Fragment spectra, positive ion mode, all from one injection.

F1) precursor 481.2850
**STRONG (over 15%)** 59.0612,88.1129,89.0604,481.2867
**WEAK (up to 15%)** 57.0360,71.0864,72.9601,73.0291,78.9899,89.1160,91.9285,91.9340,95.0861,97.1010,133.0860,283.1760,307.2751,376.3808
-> Ion C30H38N2NaO2+, likely [M+Na]+ of C30H38N2O2; structure open. This ion alone may not settle the call. Eluted at 452 s.
Peak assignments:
59.0612 C2H7N2+
71.0864 C5H11+
73.0291 C3H5O2+
88.1129 C5H14N+
95.0861 C7H11+
97.1010 C7H13+
481.2867 C30H38N2NaO2+ (precursor)

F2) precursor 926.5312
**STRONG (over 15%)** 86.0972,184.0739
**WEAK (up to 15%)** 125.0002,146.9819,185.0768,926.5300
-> Tentative composition C50H82KNO10P+. Eluted at 473 s.
Peak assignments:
86.0972 C5H12N+
926.5300 C50H82KNO10P+ (precursor)

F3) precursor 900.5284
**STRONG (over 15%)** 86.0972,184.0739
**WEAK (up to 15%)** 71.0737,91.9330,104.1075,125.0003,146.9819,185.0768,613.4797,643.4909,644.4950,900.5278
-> Low-mass fragments fit 104.1075 C5H14NO+, 86.0972 C5H12N+. Eluted at 502 s.

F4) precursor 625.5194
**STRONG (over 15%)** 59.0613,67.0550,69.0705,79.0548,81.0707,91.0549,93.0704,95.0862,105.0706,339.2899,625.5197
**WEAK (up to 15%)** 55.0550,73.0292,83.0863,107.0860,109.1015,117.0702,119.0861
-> Ion C41H69O4+, likely [M+H-H2O]+ of C41H70O5; structure open. Class: Glycerolipids. Eluted at 623 s.
Peak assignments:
55.0550 C4H7+
67.0550 C5H7+
69.0705 C5H9+
73.0292 C3H5O2+
79.0548 C6H7+
81.0707 C6H9+
83.0863 C6H11+
91.0549 C7H7+
93.0704 C7H9+
95.0862 C7H11+
105.0706 C8H9+
107.0860 C8H11+
109.1015 C8H13+
117.0702 C9H9+
119.0861 C9H11+
339.2899 C21H39O3+
625.5197 C41H69O4+ (precursor)

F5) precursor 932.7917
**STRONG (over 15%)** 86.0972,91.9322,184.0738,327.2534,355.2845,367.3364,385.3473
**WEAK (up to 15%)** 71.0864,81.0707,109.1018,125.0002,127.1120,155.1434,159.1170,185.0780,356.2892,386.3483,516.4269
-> Low-mass fragments fit 109.1018 C8H13+, 86.0972 C5H12N+, 81.0707 C6H9+. Eluted at 635 s.

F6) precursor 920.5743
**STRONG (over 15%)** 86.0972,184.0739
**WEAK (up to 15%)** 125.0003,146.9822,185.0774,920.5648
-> Tentative composition C50H83NO12P+. Class: Glycerophospholipids. Eluted at 667 s.
Ranked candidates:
CCC=CCC=CCC=CCC=CCC=CCC=CCCC(=O)OCC(COP(=O)(O)OCC[N+](C)(C)C)OC(=O)CCCC=CCC1C(O)CC(O)OC1C=CC(O)CCCCC as [M+H]+ (0.05)
CCC=CCC=CCC=CCC=CCC=CCC=CCCC(=O)OCC(COP(=O)(O)OCC[N+](C)(C)C)OC(=O)CCCCC(=O)CC1C(O)CC(O)C1C=CC(O)CCCCC as [M+H]+ (0.04)
CCC=CCC=CCC=CCC=CCC=CCC=CCCC(=O)OC(COC(=O)CCCC=CCC1C(O)CC(O)OC1C=CC(O)CCCCC)COP(=O)([O-])OCC[N+](C)(C)C as [M+H]+ (0.03)
other (0.88)
Peak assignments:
86.0972 C5H12N+
125.0003 C2H6O4P+
920.5648 C50H83NO12P+ (precursor)

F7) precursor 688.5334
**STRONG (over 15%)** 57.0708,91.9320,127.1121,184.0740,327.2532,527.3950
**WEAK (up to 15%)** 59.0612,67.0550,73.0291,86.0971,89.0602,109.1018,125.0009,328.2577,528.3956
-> Low-mass fragments fit 109.1018 C8H13+, 89.0602 C4H9O2+, 86.0971 C5H12N+, 57.0708 C4H9+. Eluted at 732 s.

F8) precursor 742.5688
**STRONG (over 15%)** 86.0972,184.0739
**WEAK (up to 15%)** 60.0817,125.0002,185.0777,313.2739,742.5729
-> Likely the lipid PC O-34:3 (C42H80NO7P, [M+H]+). Eluted at 743 s.
Peak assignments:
60.0817 C3H10N+
86.0972 C5H12N+
125.0002 C2H6O4P+
313.2739 C19H37O3+
742.5729 C42H81NO7P+ (precursor)

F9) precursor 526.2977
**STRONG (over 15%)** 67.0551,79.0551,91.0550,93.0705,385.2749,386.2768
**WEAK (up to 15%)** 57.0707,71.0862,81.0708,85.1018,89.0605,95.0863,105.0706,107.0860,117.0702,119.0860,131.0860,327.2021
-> Low-mass fragments fit 131.0860 C10H11+, 119.0860 C9H11+, 117.0702 C9H9+, 107.0860 C8H11+, 105.0706 C8H9+, 95.0863 C7H11+, 93.0705 C7H9+, 91.0550 C7H7+, 89.0605 C4H9O2+, 85.1018 C6H13+, 81.0708 C6H9+, 79.0551 C6H7+, 71.0862 C5H11+, 67.0551 C5H7+, 57.0707 C4H9+. Commonly read as 91.0550 (benzyl or tropylium), though other structures fit. Ranked ion formulas (unconfirmed): C31H44NO4S+ 0.14; C34H40NO4+ 0.14. Eluted at 754 s.

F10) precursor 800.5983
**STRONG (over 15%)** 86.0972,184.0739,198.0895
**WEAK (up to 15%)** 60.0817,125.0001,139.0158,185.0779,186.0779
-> Low-mass fragments fit 86.0972 C5H12N+, 60.0817 C3H10N+. Eluted at 786 s.

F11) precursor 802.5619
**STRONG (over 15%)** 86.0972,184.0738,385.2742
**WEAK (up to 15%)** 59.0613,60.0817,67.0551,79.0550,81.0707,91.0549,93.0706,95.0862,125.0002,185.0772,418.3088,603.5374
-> Tentative composition C43H81NO10P+. Eluted at 789 s.
Peak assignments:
67.0551 C5H7+
81.0707 C6H9+
86.0972 C5H12N+
125.0002 C2H6O4P+
418.3088 C22H45NO4P+

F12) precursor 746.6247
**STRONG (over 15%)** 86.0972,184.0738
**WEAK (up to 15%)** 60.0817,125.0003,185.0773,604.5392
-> Lipid SM 37:1;O2 (C42H85N2O6P, [M+H]+); chains and positions are not fixed. What was isolated is the M+1 isotope of that ion. Eluted at 794 s.

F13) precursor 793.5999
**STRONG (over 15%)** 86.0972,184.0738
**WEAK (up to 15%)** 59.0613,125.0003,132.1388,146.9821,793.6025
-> Low-mass fragments fit 132.1388 C7H18NO+, 86.0972 C5H12N+. Eluted at 802 s.

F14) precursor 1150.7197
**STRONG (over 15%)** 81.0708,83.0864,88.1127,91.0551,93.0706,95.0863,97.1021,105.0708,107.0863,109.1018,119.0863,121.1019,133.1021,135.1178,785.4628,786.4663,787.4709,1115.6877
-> Mass differences fit H2O + NH3 to 1115.6877. Low-mass fragments fit 135.1178 C10H15+, 133.1021 C10H13+, 121.1019 C9H13+, 119.0863 C9H11+, 109.1018 C8H13+, 107.0863 C8H11+, 105.0708 C8H9+, 97.1021 C7H13+, 95.0863 C7H11+, 93.0706 C7H9+, 91.0551 C7H7+, 88.1127 C5H14N+, 83.0864 C6H11+, 81.0708 C6H9+. Commonly read as 91.0551 (benzyl or tropylium), though other structures fit. Eluted at 811 s.

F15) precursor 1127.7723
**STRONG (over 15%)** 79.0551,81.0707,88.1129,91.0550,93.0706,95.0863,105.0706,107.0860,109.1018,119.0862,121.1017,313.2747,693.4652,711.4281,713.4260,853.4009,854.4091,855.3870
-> Low-mass fragments fit 121.1017 C9H13+, 119.0862 C9H11+, 109.1018 C8H13+, 107.0860 C8H11+, 105.0706 C8H9+, 95.0863 C7H11+, 93.0706 C7H9+, 91.0550 C7H7+, 88.1129 C5H14N+, 81.0707 C6H9+, 79.0551 C6H7+. Commonly read as 91.0550 (benzyl or tropylium), though other structures fit. Eluted at 838 s.

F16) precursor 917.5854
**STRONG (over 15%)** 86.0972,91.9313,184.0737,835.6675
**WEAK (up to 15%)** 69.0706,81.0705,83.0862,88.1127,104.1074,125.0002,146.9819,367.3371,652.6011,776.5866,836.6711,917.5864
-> Low-mass fragments fit 104.1074 C5H14NO+, 88.1127 C5H14N+, 86.0972 C5H12N+. Eluted at 845 s.

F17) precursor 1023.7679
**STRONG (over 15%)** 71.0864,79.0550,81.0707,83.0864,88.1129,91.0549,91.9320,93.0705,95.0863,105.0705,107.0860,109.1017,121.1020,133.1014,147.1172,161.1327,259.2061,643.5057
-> Low-mass fragments fit 147.1172 C11H15+, 133.1014 C10H13+, 121.1020 C9H13+, 109.1017 C8H13+, 107.0860 C8H11+, 105.0705 C8H9+, 95.0863 C7H11+, 93.0705 C7H9+, 91.0549 C7H7+, 88.1129 C5H14N+, 83.0864 C6H11+, 81.0707 C6H9+, 79.0550 C6H7+, 71.0864 C5H11+. Commonly read as 91.0549 (benzyl or tropylium), though other structures fit. Eluted at 846 s.

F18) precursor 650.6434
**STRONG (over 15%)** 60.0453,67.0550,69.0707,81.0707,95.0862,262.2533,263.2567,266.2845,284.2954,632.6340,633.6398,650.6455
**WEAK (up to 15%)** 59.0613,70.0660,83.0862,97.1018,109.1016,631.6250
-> Tentatively the lipid Cer 42:1;O2 (C42H83NO3, [M+H]+). Eluted at 883 s.
Peak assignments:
60.0453 C2H6NO+
67.0550 C5H7+
69.0707 C5H9+
70.0660 C4H8N+
81.0707 C6H9+
83.0862 C6H11+
95.0862 C7H11+
97.1018 C7H13+
109.1016 C8H13+
262.2533 C18H32N+
266.2845 C18H36N+
284.2954 C18H38NO+
632.6340 C42H82NO2+ loss of H2O
650.6455 C42H84NO3+ (precursor)

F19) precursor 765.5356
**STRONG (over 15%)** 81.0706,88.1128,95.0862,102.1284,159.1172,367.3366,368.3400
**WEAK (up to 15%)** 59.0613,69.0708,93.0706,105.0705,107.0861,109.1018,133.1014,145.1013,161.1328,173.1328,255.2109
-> Low-mass fragments fit 161.1328 C12H17+, 159.1172 C12H15+, 133.1014 C10H13+, 109.1018 C8H13+, 107.0861 C8H11+, 105.0705 C8H9+, 102.1284 C6H16N+, 95.0862 C7H11+, 93.0706 C7H9+, 88.1128 C5H14N+, 81.0706 C6H9+, 69.0708 C5H9+, 59.0613 C2H7N2+. Eluted at 885 s.

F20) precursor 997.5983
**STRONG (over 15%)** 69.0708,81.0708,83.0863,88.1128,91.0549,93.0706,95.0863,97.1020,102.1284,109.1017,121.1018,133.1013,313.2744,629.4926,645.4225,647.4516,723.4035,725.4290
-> Low-mass fragments fit 133.1013 C10H13+, 121.1018 C9H13+, 109.1017 C8H13+, 102.1284 C6H16N+, 97.1020 C7H13+, 95.0863 C7H11+, 93.0706 C7H9+, 91.0549 C7H7+, 88.1128 C5H14N+, 83.0863 C6H11+, 81.0708 C6H9+, 69.0708 C5H9+. Commonly read as 91.0549 (benzyl or tropylium), though other structures fit. Eluted at 897 s.

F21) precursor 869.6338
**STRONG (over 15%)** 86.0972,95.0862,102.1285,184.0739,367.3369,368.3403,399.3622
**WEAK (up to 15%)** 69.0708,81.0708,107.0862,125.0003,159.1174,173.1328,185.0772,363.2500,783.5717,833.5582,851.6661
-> Low-mass fragments fit 159.1174 C12H15+, 107.0862 C8H11+, 102.1285 C6H16N+, 95.0862 C7H11+, 86.0972 C5H12N+, 81.0708 C6H9+, 69.0708 C5H9+. Eluted at 909 s.

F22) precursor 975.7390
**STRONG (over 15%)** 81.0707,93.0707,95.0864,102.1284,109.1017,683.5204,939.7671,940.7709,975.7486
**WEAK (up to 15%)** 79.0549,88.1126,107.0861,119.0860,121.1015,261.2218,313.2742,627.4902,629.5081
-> Mass differences fit HCl to 939.7671. Low-mass fragments fit 121.1015 C9H13+, 119.0860 C9H11+, 109.1017 C8H13+, 107.0861 C8H11+, 102.1284 C6H16N+, 95.0864 C7H11+, 93.0707 C7H9+, 88.1126 C5H14N+, 81.0707 C6H9+, 79.0549 C6H7+. Eluted at 909 s.

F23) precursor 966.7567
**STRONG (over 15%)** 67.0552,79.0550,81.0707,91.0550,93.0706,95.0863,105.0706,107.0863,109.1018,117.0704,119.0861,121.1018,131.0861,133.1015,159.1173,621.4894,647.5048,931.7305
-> The ion is C63H100NO6+. Class: Glycerolipids. This scan alone may not settle the call. Eluted at 915 s.
Peak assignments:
67.0552 C5H7+
79.0550 C6H7+
81.0707 C6H9+
91.0550 C7H7+
93.0706 C7H9+
95.0863 C7H11+
105.0706 C8H9+
107.0863 C8H11+
109.1018 C8H13+
117.0704 C9H9+
119.0861 C9H11+
121.1018 C9H13+
131.0861 C10H11+
133.1015 C10H13+
159.1173 C12H15+
621.4894 C41H65O4+
647.5048 C43H67O4+

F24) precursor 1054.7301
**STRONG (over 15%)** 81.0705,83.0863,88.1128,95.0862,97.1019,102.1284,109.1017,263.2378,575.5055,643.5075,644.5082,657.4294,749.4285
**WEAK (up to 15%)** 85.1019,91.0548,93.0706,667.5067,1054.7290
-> Low-mass fragments fit 109.1017 C8H13+, 102.1284 C6H16N+, 97.1019 C7H13+, 95.0862 C7H11+, 93.0706 C7H9+, 91.0548 C7H7+, 88.1128 C5H14N+, 85.1019 C6H13+, 83.0863 C6H11+, 81.0705 C6H9+. Eluted at 938 s.

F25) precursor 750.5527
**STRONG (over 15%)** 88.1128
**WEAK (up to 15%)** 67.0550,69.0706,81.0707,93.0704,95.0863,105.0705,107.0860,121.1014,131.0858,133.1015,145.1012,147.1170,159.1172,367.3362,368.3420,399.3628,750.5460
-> Low-mass fragments fit 159.1172 C12H15+, 133.1015 C10H13+, 105.0705 C8H9+, 95.0863 C7H11+, 88.1128 C5H14N+, 81.0707 C6H9+. Ranked ion formulas (unconfirmed): C43H76NO9+ 0.44. Eluted at 982 s.

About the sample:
Organism or sample type: Homo sapiens
Acquired on: Q-Exactive
Preparation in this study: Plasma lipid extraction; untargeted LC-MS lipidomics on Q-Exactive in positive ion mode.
Material: plasma
Method: positive mode LC-MS, Q-Exactive
Clinical group: early-stage lung cancer
Study: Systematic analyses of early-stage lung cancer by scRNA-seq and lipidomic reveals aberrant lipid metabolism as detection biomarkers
